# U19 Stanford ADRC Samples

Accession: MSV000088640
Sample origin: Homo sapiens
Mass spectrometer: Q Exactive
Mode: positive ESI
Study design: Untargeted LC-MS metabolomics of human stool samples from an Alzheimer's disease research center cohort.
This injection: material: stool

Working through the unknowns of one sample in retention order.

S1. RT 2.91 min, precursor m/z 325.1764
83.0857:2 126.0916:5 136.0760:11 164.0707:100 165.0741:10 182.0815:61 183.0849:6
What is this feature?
Best ion formula, uncertain: C16H25N2O5+. This ion alone may not settle the call.
Peaks: 182.0815: C9H12NO3+ | 164.0707: C9H10NO2+ | 136.0760: C8H10NO+ | 126.0916: C7H12NO+

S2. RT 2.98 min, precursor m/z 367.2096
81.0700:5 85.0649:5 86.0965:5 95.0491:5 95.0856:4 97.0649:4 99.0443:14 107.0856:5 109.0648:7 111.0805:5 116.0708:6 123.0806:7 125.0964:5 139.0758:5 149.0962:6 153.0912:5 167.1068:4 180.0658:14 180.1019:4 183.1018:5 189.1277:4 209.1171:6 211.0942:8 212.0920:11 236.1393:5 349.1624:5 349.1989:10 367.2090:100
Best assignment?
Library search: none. No formula scored well. Precursor loses H2O to 349.1989. By mass alone: 149.0962 C10H13O+, 139.0758 C8H11O2+, 125.0964 C8H13O+, 123.0806 C8H11O+, 116.0708 C5H10NO2+, 111.0805 C7H11O+, 109.0648 C7H9O+, 107.0856 C8H11+, 99.0443 C5H7O2+, 97.0649 C6H9O+, 95.0856 C7H11+, 95.0491 C6H7O+, 86.0965 C5H12N+, 85.0649 C5H9O+, 81.0700 C6H9+. Commonly read as 86.0965 (leucine or isoleucine immonium), though other structures fit.

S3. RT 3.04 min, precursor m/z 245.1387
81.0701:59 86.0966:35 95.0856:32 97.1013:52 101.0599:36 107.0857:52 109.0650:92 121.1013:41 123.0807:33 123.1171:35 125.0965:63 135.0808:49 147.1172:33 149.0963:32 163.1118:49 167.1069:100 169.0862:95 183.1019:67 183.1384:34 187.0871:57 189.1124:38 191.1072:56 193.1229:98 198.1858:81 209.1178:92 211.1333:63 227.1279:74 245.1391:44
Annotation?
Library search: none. No formula scored well. Precursor loses H2O to 227.1279, 2 H2O to 209.1178, 3 H2O to 191.1072. By mass alone: 125.0965 C8H13O+, 123.1171 C9H15+, 123.0807 C8H11O+, 121.1013 C9H13+, 109.0650 C7H9O+, 107.0857 C8H11+, 101.0599 C5H9O2+, 97.1013 C7H13+, 95.0856 C7H11+, 86.0966 C5H12N+, 81.0701 C6H9+. Commonly read as 86.0966 (leucine or isoleucine immonium), though other structures fit.

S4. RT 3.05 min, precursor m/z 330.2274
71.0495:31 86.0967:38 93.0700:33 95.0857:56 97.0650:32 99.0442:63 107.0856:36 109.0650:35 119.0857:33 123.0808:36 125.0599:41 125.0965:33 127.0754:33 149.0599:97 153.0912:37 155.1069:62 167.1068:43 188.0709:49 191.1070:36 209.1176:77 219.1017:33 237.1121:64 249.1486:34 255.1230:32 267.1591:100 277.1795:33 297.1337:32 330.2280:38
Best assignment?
Best ion formula, uncertain: C17H32NO5+.
Peaks: 330.2280: precursor | 277.1795: C17H25O3+ | 267.1591: C15H23O4+ | 249.1486: C15H21O3+ | 167.1068: C10H15O2+ | 155.1069: C9H15O2+ | 153.0912: C9H13O2+ | 149.0599: C9H9O2+ | 127.0754: C7H11O2+ | 125.0965: C8H13O+ | 125.0599: C7H9O2+ | 123.0808: C8H11O+ | 119.0857: C9H11+ | 109.0650: C7H9O+ | 107.0856: C8H11+ | 99.0442: C5H7O2+ | 97.0650: C6H9O+ | 95.0857: C7H11+ | 93.0700: C7H9+ | 86.0967: C5H12N+ | 71.0495: C4H7O+
Chance of each structure for C17H28O5 [M+NH4]+: Arteether, CCOC1OC2OC3(C)CCC4C(C)CCC(C1C)C24OO3 (10%) | other (90%)

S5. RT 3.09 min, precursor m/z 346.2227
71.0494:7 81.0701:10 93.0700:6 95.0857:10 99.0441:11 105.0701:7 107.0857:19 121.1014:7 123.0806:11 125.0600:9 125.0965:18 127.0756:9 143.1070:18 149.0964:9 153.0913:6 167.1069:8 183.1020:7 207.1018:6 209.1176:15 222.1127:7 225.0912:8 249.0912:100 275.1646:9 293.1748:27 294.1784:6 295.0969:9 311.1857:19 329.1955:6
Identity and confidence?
Ion C17H32NO6+, likely [M+NH4]+ of C17H28O6; structure open.
Peaks: 329.1955: C17H29O6+ | 311.1857: C17H27O5+ | 293.1748: C17H25O4+ | 275.1646: C17H23O3+ | 183.1020: C10H15O3+ | 167.1069: C10H15O2+ | 153.0913: C9H13O2+ | 149.0964: C10H13O+ | 143.1070: C8H15O2+ | 127.0756: C7H11O2+ | 125.0965: C8H13O+ | 125.0600: C7H9O2+ | 123.0806: C8H11O+ | 121.1014: C9H13+ | 107.0857: C8H11+ | 105.0701: C8H9+ | 99.0441: C5H7O2+ | 95.0857: C7H11+ | 93.0700: C7H9+ | 81.0701: C6H9+ | 71.0494: C4H7O+

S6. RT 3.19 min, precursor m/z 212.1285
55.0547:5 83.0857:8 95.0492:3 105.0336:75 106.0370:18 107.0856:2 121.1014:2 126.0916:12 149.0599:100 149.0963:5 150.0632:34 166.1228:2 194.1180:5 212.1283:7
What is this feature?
[M+NH4]+ of C11H14O3, probably 2-ethoxyethyl benzoate, CCOCCOC(=O)c1ccccc1.
Peaks: 212.1283: precursor | 194.1180: C11H16NO2+ | 149.0963: C10H13O+ | 149.0599: C9H9O2+ (piece *CCOC(=O)c1ccccc1) | 105.0336: C7H5O+ benzoyl | 83.0857: C6H11+ | 55.0547: C4H7+
Chance of each structure for C11H14O3 [M+NH4]+: 2-ethoxyethyl benzoate, CCOCCOC(=O)c1ccccc1 (74%) | 2-ethoxy-2-phenyl-1,3-dioxolane, CCOC1(c2ccccc2)OCCO1 (6%) | other (20%)

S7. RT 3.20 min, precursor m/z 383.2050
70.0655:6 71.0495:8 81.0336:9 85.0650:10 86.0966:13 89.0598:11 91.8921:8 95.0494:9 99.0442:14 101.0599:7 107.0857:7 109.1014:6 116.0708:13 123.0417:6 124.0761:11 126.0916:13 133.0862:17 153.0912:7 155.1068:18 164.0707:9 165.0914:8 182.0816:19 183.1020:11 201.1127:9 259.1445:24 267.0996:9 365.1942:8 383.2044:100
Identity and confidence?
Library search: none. No formula scored well. Precursor loses H2O to 365.1942. By mass alone: 155.1068 C9H15O2+, 133.0862 C6H13O3+, 126.0916 C7H12NO+, 124.0761 C7H10NO+, 116.0708 C5H10NO2+, 109.1014 C8H13+, 107.0857 C8H11+, 101.0599 C5H9O2+, 99.0442 C5H7O2+, 95.0494 C6H7O+, 89.0598 C4H9O2+, 86.0966 C5H12N+, 85.0650 C5H9O+, 81.0336 C5H5O+, 71.0495 C4H7O+, 70.0655 C4H8N+. Commonly read as 133.0862 (polyethylene glycol unit), 89.0598 (polyethylene glycol unit), 86.0966 (leucine or isoleucine immonium), though other structures fit.

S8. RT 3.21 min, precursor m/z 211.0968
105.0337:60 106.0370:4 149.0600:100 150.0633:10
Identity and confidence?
[M+H]+ of C11H14O4; a weak lead is 2-(2-Hydroxyethoxy)ethyl benzoate, O=C(OCCOCCO)c1ccccc1 or something close to it. Likely class: Benzene and substituted derivatives.
Peaks: 149.0600: C9H9O2+ | 105.0337: C7H5O+
Chance of each structure for C11H14O4 [M+H]+: 2-(2-Hydroxyethoxy)ethyl benzoate, O=C(OCCOCCO)c1ccccc1 (44%) | other (56%)
